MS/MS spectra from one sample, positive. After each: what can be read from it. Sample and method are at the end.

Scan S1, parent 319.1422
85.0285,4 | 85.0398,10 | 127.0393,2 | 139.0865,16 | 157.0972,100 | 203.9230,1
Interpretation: Fragments with one fitting formula: 157.0972 C7H13N2O2+, 139.0865 C7H11N2O+, 85.0398 C3H5N2O+. Ranked ion formulas (unconfirmed): C13H24N2O5P+ 0.08. It comes off at 0.6 min.

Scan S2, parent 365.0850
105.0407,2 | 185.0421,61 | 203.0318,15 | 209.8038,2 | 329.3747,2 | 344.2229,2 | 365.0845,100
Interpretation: Losses from the precursor: C6H10O5 to 203.0318. [M+Na]+ of C15H18O9; a weak lead is Caffeic acid hexoside, O=C(C=Cc1ccc(O)c(O)c1)OC1OC(CO)C(O)C(O)C1O or something close to it. It comes off at 1.3 min.
Candidates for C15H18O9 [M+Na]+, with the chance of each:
Caffeic acid hexoside, O=C(C=Cc1ccc(O)c(O)c1)OC1OC(CO)C(O)C(O)C1O (0.26)
Glucocaffeic acid, O=C(O)C=Cc1ccc(OC2OC(CO)C(O)C(O)C2O)c(O)c1 (0.07)
Caffeic acid 3-glucoside, O=C(O)C=Cc1ccc(O)c(OC2OC(CO)C(O)C(O)C2O)c1 (0.04)
O=C(O)C(=Cc1ccc(O)cc1)OC1OC(CO)C(O)C(O)C1O (0.03)
not listed (0.60)

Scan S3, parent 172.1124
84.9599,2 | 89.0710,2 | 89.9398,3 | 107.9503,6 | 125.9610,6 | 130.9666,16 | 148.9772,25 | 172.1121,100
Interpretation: Reads as inorganic or metal-containing ion. It comes off at 1.4 min.

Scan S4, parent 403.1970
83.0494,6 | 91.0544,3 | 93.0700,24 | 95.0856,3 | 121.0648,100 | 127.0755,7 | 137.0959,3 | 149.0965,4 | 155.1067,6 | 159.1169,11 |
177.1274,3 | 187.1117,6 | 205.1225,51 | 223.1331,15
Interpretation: Losses from the precursor: C6H12O6 to 223.1331. Fragments: 223.1331 C13H19O3+, 205.1225 C13H17O2+, 159.1169 C12H15+, 127.0755 C7H11O2+, 121.0648 C8H9O+, 93.0700 C7H9+. Ion C19H31O9+, likely [M+H]+ of C19H30O9; structure open. It comes off at 1.4 min.

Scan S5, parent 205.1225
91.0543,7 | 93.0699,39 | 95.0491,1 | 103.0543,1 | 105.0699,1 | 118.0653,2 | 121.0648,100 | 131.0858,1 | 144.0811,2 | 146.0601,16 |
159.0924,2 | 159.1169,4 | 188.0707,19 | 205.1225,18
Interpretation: Ion formula C13H17O2+; adduct and structure open. This scan alone may not settle the call. It comes off at 1.4 min.

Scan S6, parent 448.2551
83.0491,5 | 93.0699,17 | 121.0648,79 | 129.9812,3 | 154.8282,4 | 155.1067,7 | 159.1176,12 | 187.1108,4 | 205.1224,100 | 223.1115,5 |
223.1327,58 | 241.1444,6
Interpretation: Ion formula probably C21H38NO9+. It comes off at 1.5 min.

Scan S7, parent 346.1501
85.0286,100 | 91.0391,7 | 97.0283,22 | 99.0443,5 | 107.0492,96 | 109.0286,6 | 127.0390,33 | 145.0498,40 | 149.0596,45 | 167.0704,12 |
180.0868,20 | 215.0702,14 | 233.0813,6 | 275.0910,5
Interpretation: [M+NH4]+ of C15H20O8; a weak lead is O=C(O)CCc1ccc(OC2OC(CO)C(O)C(O)C2O)cc1 or something close to it. It comes off at 1.5 min.
Candidates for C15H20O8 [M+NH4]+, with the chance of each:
O=C(O)CCc1ccc(OC2OC(CO)C(O)C(O)C2O)cc1 (0.59)
COC(=O)Cc1ccc(OC2OC(CO)C(O)C(O)C2O)cc1 (0.11)
Dihydromelilotoside, O=C(O)CCc1ccccc1OC1OC(CO)C(O)C(O)C1O (0.04)
not listed (0.26)

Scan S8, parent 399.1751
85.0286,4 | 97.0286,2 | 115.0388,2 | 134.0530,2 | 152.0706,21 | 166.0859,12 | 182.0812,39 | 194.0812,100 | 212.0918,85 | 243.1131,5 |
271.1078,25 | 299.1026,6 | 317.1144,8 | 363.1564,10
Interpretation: Main product ions: 271.1078 C15H15N2O3+, 212.0918 C10H14NO4+, 194.0812 C10H12NO3+, 182.0812 C9H12NO3+. Ion formula probably C18H27N2O8+. It comes off at 1.7 min.

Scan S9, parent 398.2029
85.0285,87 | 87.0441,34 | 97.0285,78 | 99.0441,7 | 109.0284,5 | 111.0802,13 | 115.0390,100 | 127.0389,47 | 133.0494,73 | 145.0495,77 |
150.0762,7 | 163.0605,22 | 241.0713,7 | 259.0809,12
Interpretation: Main product ions: 145.0495 C6H9O4+, 133.0494 C5H9O4+, 127.0389 C6H7O3+, 115.0390 C5H7O3+, 97.0285 C5H5O2+, 85.0285 C4H5O2+. [M+NH4]+ of C16H28O10; a weak lead is 3-Methyl-3-butenyl apiosyl-(1->6)-glucoside, C=C(C)CCOC1OC(COC2OCC(O)(CO)C2O)C(O)C(O)C1O or something close to it. It comes off at 1.7 min.
Candidates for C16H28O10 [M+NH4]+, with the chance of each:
3-Methyl-3-butenyl apiosyl-(1->6)-glucoside, C=C(C)CCOC1OC(COC2OCC(O)(CO)C2O)C(O)C(O)C1O (0.10)
not listed (0.90)

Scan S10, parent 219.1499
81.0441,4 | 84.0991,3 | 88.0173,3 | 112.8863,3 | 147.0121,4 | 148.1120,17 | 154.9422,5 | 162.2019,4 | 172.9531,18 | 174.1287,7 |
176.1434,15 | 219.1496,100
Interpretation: Losses from the precursor: HNCO to 176.1434, CH3NO to 174.1287. Ion formula probably C13H19N2O+. This scan alone may not settle the call. It comes off at 1.7 min.

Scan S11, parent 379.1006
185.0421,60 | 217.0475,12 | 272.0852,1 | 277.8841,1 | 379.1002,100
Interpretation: Losses from the precursor: C6H10O5 to 217.0475. Peaks explained: 217.0475 C10H10NaO4+, 185.0421 C6H10NaO5+. [M+Na]+ of C16H20O9; a weak lead is Feruloyl Hexoside, COc1cc(C=CC(=O)OC2OC(CO)C(O)C(O)C2O)ccc1O or something close to it. It comes off at 1.9 min.
Candidates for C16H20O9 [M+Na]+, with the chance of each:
Feruloyl Hexoside, COc1cc(C=CC(=O)OC2OC(CO)C(O)C(O)C2O)ccc1O (0.12)
COc1cc(C=CC(=O)O)ccc1OC1OC(CO)C(O)C(O)C1O (0.05)
not listed (0.83)

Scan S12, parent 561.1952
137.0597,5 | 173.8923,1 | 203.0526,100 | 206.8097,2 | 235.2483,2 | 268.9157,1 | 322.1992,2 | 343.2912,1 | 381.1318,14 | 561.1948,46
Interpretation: Losses from the precursor: C6H12O6 to 381.1318. Peaks explained: 381.1318 C20H22NaO6+, 203.0526 C6H12NaO6+, 137.0597 C8H9O2+. [M+Na]+ of C26H34O12; probably Tanegoside (Not validated), COc1cc(C2OCC(C(OC3OC(CO)C(O)C(O)C3O)c3ccc(O)c(OC)c3)C2CO)ccc1O or a near isomer. Likely class: Lignan glycosides. It comes off at 1.9 min.
Candidates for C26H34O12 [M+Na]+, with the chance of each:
Tanegoside (Not validated), COc1cc(C2OCC(C(OC3OC(CO)C(O)C(O)C3O)c3ccc(O)c(OC)c3)C2CO)ccc1O (0.18)
not listed (0.82)

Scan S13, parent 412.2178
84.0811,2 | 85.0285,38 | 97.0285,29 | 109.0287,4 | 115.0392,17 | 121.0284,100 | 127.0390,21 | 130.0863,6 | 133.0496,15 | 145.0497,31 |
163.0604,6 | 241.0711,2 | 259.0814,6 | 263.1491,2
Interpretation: [M+NH4]+ of C17H30O10; a weak lead is 3-Hexenylvicianoside, CCC=CCCOC1OC(COC2OCC(O)C(O)C2O)C(O)C(O)C1O or something close to it. It comes off at 1.9 min.

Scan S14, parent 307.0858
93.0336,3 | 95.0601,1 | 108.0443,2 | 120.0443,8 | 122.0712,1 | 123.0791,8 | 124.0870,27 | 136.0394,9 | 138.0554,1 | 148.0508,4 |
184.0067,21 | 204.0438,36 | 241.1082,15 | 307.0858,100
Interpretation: [M+H]+ of C13H14N4O3S, probably Cc1cc(C)nc(NS(=O)(=O)c2ccc(NC=O)cc2)n1. Likely class: Benzene and substituted derivatives. It comes off at 2.0 min.
Candidates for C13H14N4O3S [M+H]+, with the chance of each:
Cc1cc(C)nc(NS(=O)(=O)c2ccc(NC=O)cc2)n1 (0.73)
not listed (0.27)

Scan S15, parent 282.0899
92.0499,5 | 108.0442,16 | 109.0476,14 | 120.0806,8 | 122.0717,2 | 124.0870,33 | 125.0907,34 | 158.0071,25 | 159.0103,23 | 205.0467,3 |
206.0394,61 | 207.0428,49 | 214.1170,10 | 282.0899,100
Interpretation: Fragments with one fitting formula: 124.0870 C6H10N3+, 120.0806 C8H10N+, 108.0442 C6H6NO+. It comes off at 2.0 min.

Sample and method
Species: Cucumis melo
Mass spectrometer: Q Exactive
Treatment: Pseudomonas 3610
Material: leaf 3
Dataset: bacterized plants
Accession: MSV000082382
